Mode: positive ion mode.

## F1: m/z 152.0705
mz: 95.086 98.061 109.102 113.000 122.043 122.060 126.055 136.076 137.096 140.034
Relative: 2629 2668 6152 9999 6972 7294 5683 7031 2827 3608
Likely formula C8H9NO2 ([M+H]+, ion C8H10NO2+). RT 2.8 min.

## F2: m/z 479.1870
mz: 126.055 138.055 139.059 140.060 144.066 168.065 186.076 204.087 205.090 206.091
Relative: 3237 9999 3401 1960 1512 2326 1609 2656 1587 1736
assignment: [C6H8NO2+] [C7H8NO2+] - - [C6H10NO3+] [C8H10NO3+] [C8H12NO4+] [C8H14NO5+] - -
[M+H-H2O]+ of C19H32N2O13; probably (NAG)(NAM)-None, CC(=O)NC1C(OC2C(CO)OC(O)C(NC(C)=O)C2OC(C)C(=O)O)OC(CO)C(O)C1O or a near isomer. Class: Organooxygen compounds. RT 2.9 min.
Possible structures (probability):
  (NAG)(NAM)-None, CC(=O)NC1C(OC2C(CO)OC(O)C(NC(C)=O)C2OC(C)C(=O)O)OC(CO)C(O)C1O as [M+H-H2O]+: 0.12
  (NAG)(anNAM)-None, CC(=O)NC1C(OC2C3COC(O3)C(NC(C)=O)C2OC(C)C(=O)O)OC(CO)C(O)C1O as [M+H]+: 0.04
  other: 0.84

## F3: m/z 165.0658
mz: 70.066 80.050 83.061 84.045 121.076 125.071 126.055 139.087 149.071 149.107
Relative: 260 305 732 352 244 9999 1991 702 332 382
assignment: - - [C4H7N2+ (C4H2O2 lost)] - - - [C6H8NO2+ (C2HN lost)] - - -
Tentative composition C8H9N2O2+. RT 2.9 min.

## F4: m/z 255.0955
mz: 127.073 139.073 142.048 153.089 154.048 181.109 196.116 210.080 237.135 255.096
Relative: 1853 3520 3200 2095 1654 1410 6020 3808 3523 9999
No confident match or formula. RT 3.0 min.

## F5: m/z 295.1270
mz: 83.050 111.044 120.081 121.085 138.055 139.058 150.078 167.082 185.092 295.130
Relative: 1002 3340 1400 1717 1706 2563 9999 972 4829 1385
Low-mass fragments fit 167.082 C8H11N2O2+, 150.078 C6H8N5+, 138.055 C7H8NO2+, 120.081 C8H10N+, 111.044 C6H7O2+, 83.050 C5H7O+. RT 3.0 min.

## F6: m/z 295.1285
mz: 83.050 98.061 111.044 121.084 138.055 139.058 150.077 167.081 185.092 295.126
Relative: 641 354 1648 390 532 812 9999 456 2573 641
Tentative composition C14H19N2O5+. This scan alone may not settle the call. RT 3.1 min.

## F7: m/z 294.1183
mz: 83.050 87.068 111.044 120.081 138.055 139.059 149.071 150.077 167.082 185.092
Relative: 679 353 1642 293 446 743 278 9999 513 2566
Composition C11H20NO8+; not identified further. This scan alone may not settle the call. RT 3.1 min.

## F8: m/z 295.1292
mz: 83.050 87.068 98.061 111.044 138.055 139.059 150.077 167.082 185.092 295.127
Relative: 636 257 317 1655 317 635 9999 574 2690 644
Tentative composition C14H19N2O5+. This scan alone may not settle the call. RT 3.1 min.

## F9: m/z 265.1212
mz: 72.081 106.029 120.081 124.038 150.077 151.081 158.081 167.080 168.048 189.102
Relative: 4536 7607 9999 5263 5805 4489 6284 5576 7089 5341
assignment: [C4H10N+] [C6H4NO+] [C8H10N+] - - - [C7H12NO3+] - [C8H10NOS+ (C2H11NO3 lost)] -
[M+H]+ of C10H20N2O4S; a weak lead is CC(C)C(N)C(=O)NC(CC[S+](C)[O-])C(=O)O or something close to it. Class: Carboxylic acids and derivatives. This scan alone may not settle the call. RT 3.3 min.
Possible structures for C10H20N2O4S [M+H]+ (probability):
  CC(C)C(N)C(=O)NC(CC[S+](C)[O-])C(=O)O: 0.56
  other: 0.44

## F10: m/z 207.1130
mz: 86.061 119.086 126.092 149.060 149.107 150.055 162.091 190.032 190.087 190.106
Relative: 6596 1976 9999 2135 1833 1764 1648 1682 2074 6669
assignment: [C4H8NO+] [C9H11+ (C2H4N2O2 lost)] [C7H12NO+ (C4H3NO lost)] [C9H9O2+ (C2H6N2 lost)] [C9H13N2+ (C2H2O2 lost)] [C8H8NO2+ (C3H7N lost)] [C10H12NO+ (CH3NO lost)] - [C11H12NO2+ (NH3 lost)] -
Tentative composition C11H15N2O2+. RT 3.4 min.

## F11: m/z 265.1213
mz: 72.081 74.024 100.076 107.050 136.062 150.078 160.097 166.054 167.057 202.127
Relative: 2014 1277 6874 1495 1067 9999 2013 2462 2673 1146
assignment: [C4H10N+] [C2H4NO2+] [C5H10NO+] [C7H7O+] - - [C7H14NO3+] [C5H12NO3S+ (C5H9NO lost)] - -
Composition C10H21N2O4S+; not identified further. Class: Carboxylic acids and derivatives. This scan alone may not settle the call. RT 3.4 min.

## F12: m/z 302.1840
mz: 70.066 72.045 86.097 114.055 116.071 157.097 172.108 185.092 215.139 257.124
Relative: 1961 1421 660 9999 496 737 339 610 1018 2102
Low-mass fragments fit 157.097 C7H13N2O2+, 114.055 C5H8NO2+, 86.097 C5H12N+, 72.045 C3H6NO+, 70.066 C4H8N+. Commonly read as 70.066 (proline immonium), though other structures fit. RT 3.4 min.

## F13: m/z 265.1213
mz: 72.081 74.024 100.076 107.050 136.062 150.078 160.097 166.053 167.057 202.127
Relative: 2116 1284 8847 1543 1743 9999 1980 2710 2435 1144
assignment: [C4H10N+] [C2H4NO2+] [C5H10NO+] [C7H7O+] - - [C7H14NO3+] [C5H12NO3S+ (C5H9NO lost)] - -
Composition C10H21N2O4S+; not identified further. Class: Carboxylic acids and derivatives. This scan alone may not settle the call. RT 3.4 min.

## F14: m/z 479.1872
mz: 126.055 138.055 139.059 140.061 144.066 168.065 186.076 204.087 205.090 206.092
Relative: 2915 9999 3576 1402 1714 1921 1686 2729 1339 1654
assignment: [C6H8NO2+] [C7H8NO2+] - - [C6H10NO3+] [C8H10NO3+] [C8H12NO4+] [C8H14NO5+] - -
[M+H-H2O]+ of C19H32N2O13; probably (NAG)(NAM)-None, CC(=O)NC1C(OC2C(CO)OC(O)C(NC(C)=O)C2OC(C)C(=O)O)OC(CO)C(O)C1O or a near isomer. Class: Organooxygen compounds. RT 3.5 min.
Possible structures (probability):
  (NAG)(NAM)-None, CC(=O)NC1C(OC2C(CO)OC(O)C(NC(C)=O)C2OC(C)C(=O)O)OC(CO)C(O)C1O as [M+H-H2O]+: 0.12
  (NAG)(anNAM)-None, CC(=O)NC1C(OC2C3COC(O3)C(NC(C)=O)C2OC(C)C(=O)O)OC(CO)C(O)C1O as [M+H]+: 0.04
  other: 0.84

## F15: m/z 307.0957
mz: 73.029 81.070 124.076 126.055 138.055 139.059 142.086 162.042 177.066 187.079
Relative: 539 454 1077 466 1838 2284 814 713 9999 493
assignment: [C3H5O2+] [C6H9+] [C7H10NO+] [C6H8NO2+] [C7H8NO2+] [C8H11S+] [C7H12NO2+] - [C9H9N2O2+] [C9H15O2S+]
Likely formula C11H18N2O6S ([M+H]+, ion C11H19N2O6S+). This scan alone may not settle the call. RT 3.6 min.

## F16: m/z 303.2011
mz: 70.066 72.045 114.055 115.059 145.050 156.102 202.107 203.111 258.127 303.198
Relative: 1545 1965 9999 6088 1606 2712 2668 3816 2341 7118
Low-mass fragments fit 156.102 C8H14NO2+, 114.055 C5H8NO2+, 72.045 C3H6NO+. RT 3.6 min.

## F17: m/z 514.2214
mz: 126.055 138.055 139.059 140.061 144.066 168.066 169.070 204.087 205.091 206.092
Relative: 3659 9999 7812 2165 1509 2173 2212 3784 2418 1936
Low-mass fragments fit 168.066 C8H10NO3+, 144.066 C6H10NO3+, 138.055 C7H8NO2+, 126.055 C6H8NO2+. RT 3.7 min.

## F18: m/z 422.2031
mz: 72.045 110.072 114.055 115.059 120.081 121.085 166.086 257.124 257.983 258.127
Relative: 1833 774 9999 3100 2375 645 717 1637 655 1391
Low-mass fragments fit 120.081 C8H10N+, 114.055 C5H8NO2+, 110.072 C5H8N3+, 72.045 C3H6NO+. Commonly read as 120.081 (phenylalanine immonium), though other structures fit. RT 3.7 min.

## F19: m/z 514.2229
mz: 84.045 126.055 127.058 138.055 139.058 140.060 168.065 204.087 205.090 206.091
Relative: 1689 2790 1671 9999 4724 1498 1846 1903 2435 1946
Low-mass fragments fit 168.065 C8H10NO3+, 138.055 C7H8NO2+, 126.055 C6H8NO2+, 84.045 C4H6NO+. Commonly read as 84.045 (glutamate or glutamine fragment), though other structures fit. RT 3.8 min.

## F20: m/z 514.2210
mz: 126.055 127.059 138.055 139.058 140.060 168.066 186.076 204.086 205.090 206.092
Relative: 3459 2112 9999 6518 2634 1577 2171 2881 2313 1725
Low-mass fragments fit 168.066 C8H10NO3+, 138.055 C7H8NO2+, 126.055 C6H8NO2+. RT 3.9 min.

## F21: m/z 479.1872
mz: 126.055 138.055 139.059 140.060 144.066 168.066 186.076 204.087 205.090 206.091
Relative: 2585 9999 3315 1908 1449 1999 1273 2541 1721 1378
assignment: [C6H8NO2+] [C7H8NO2+] - - [C6H10NO3+] [C8H10NO3+] [C8H12NO4+] [C8H14NO5+] - -
[M+H-H2O]+ of C19H32N2O13; probably (NAG)(NAM)-None, CC(=O)NC1C(OC2C(CO)OC(O)C(NC(C)=O)C2OC(C)C(=O)O)OC(CO)C(O)C1O or a near isomer. Class: Organooxygen compounds. RT 3.9 min.
Possible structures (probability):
  (NAG)(NAM)-None, CC(=O)NC1C(OC2C(CO)OC(O)C(NC(C)=O)C2OC(C)C(=O)O)OC(CO)C(O)C1O as [M+H-H2O]+: 0.12
  (NAG)(anNAM)-None, CC(=O)NC1C(OC2C3COC(O3)C(NC(C)=O)C2OC(C)C(=O)O)OC(CO)C(O)C1O as [M+H]+: 0.04
  other: 0.84

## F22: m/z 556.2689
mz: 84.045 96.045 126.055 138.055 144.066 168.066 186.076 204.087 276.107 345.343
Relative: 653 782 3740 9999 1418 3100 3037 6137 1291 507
assignment: [C4H6NO+] [C5H6NO+] [C6H8NO2+] [C7H8NO2+] [C6H10NO3+] [C8H10NO3+] [C8H12NO4+] [C8H14NO5+] [C11H18NO7+] -
Likely formula C22H38N2O13 ([M+NH4]+, ion C22H42N3O13+). RT 3.9 min.

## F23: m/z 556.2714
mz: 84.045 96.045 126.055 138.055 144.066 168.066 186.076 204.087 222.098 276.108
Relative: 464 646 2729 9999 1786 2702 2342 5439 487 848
assignment: [C4H6NO+] [C5H6NO+] [C6H8NO2+] [C7H8NO2+] [C6H10NO3+] [C8H10NO3+] [C8H12NO4+] [C8H14NO5+] [C8H16NO6+] [C11H18NO7+]
Likely formula C22H38N2O13 ([M+NH4]+, ion C22H42N3O13+). Class: Organooxygen compounds. RT 4.0 min.

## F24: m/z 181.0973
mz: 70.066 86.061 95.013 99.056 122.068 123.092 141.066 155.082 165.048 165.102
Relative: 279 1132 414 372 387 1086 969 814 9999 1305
Tentative composition C9H13N2O2+. Some main peaks are unassigned, so the spectrum may be mixed. RT 4.1 min.

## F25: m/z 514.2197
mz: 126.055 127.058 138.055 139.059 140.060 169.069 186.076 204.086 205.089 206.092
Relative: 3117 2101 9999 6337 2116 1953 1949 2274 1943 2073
Low-mass fragments fit 138.055 C7H8NO2+, 126.055 C6H8NO2+. RT 4.1 min.

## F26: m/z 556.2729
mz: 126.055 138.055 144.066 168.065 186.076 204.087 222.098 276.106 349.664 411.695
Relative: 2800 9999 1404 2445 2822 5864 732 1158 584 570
assignment: [C6H8NO2+] [C7H8NO2+] [C6H10NO3+] [C8H10NO3+] [C8H12NO4+] [C8H14NO5+] [C8H16NO6+] - - -
Likely formula C22H38N2O13 ([M+NH4]+, ion C22H42N3O13+). Class: Organooxygen compounds. RT 4.1 min.

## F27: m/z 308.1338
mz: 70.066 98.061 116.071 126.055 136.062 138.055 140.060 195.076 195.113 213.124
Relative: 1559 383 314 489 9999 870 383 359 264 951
Composition C12H22NO8+; not identified further. This scan alone may not settle the call. RT 4.1 min.

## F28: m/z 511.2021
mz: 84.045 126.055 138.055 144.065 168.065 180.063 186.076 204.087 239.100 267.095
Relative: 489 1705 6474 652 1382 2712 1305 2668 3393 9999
Low-mass fragments fit 144.065 C6H10NO3+, 138.055 C7H8NO2+, 126.055 C6H8NO2+. RT 4.6 min.

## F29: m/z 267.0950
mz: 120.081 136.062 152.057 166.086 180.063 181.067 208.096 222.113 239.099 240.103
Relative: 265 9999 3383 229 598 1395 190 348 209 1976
assignment: - - - - [C7H11NNaO3+ (C3H5NO2 lost)] - - - - -
Tentative composition C10H16N2NaO5+. Another ion of the same compound would help confirm this. RT 4.7 min.

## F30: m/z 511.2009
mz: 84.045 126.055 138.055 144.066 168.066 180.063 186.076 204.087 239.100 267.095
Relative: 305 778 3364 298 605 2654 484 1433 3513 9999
Low-mass fragments fit 168.066 C8H10NO3+, 138.055 C7H8NO2+, 126.055 C6H8NO2+. RT 4.7 min.

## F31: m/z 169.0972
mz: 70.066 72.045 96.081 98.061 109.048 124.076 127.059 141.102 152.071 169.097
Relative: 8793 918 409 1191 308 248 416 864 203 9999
assignment: [C4H8N+ pyrrolinium (proline/pyrrolidine immonium)] [C3H6NO+ (C5H7NO lost)] [C6H10N+ (C2H3NO2 lost)] [C5H8NO+ (C3H5NO lost)] - - - [C7H13N2O+ (CO lost)] - [precursor]
Likely Cyclo(-Ala-Pro), CC1N=C(O)C2CCCN2C1=O (C8H12N2O2, [M+H]+). Class: Carboxylic acids and derivatives. RT 5.1 min.
Possible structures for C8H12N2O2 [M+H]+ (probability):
  Cyclo(-Ala-Pro), CC1N=C(O)C2CCCN2C1=O: 0.71
  other: 0.29

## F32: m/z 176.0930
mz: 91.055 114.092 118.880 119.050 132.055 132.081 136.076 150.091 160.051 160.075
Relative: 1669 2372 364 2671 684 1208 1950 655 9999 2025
Low-mass fragments fit 136.076 C8H10NO+, 132.081 C9H10N+, 114.092 C6H12NO+. Commonly read as 136.076 (tyrosine immonium), though other structures fit. RT 5.2 min.

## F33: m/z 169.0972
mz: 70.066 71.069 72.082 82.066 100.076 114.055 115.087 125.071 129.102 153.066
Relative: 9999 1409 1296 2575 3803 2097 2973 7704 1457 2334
assignment: [C4H8N+ (C4H5NO2 lost)] - [C4H10N+ (C4H3NO2 lost)] [C5H8N+ (C3H5NO2 lost)] [C5H10NO+ (C3H3NO lost)] [C5H8NO2+ (C3H5N lost)] [C5H11N2O+ (C3H2O lost)] [C6H9N2O+ (C2H4O lost)] - [C7H9N2O2+ (CH4 lost)]
Likely formula C8H12N2O2 ([M+H]+, ion C8H13N2O2+). RT 5.2 min.
Possible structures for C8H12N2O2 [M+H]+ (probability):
  N-prop-2-enoylpyrrolidine-2-carboxamide, C=CC(=O)NC(=O)C1CCCN1: 0.09
  Cyclo(-Ala-Pro), CC1N=C(O)C2CCCN2C1=O: 0.05
  other: 0.86

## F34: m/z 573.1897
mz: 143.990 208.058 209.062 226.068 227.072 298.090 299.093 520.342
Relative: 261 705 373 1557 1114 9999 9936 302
assignment: - [C8H11NNaO4+] - [C8H13NNaO5+] - [C11H17NNaO7+] [C17H15O5+] -
Tentative composition C22H34N2NaO14+. Another ion of the same compound would help confirm this. RT 5.3 min.

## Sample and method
Organism: Streptomyces scabies
MS platform: Q Exactive
Genotype: knockout
Medium: MYM
Extract: methanol
Project: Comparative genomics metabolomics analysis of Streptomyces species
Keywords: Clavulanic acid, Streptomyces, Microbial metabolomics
